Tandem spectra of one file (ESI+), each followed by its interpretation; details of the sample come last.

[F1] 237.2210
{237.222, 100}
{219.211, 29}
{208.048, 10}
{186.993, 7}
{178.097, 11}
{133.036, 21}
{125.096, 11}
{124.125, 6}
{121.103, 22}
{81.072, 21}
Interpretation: Best ion formula, uncertain: C16H29O+. It comes off at 529 s.

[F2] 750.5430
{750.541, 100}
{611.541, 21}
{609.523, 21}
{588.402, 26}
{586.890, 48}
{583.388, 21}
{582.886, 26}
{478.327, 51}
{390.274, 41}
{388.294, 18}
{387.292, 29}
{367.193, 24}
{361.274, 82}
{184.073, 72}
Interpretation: Best ion formula, uncertain: C43H77NO7P+. It comes off at 533 s.

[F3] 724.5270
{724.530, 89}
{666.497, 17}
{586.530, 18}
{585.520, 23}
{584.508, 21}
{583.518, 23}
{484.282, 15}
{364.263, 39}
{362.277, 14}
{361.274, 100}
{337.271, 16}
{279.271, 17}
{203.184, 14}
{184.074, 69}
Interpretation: Best ion formula, uncertain: C41H75NO7P+. Class: Glycerophospholipids. It comes off at 534 s.
Peak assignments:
  184.074: C5H15NO4P+
  361.274: C23H37O3+
  364.263: C25H34NO+
  484.282: C25H43NO6P+
  666.497: C39H71O6P+•
  724.530: C41H75NO7P+ precursor

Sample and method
Source: Mus musculus
Instrument: maXis
Study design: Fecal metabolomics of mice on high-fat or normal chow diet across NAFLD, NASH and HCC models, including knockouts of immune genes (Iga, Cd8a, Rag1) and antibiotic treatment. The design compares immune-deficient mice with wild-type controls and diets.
Run details: health: HCC; material: feces; strain: C57Bl/6; extract: ethanol-water (9:1); treatment: high-fat diet; time: 11 months; antibiotics: none; method: reverse phase C18, ESI positive, maXis Impact HD
Data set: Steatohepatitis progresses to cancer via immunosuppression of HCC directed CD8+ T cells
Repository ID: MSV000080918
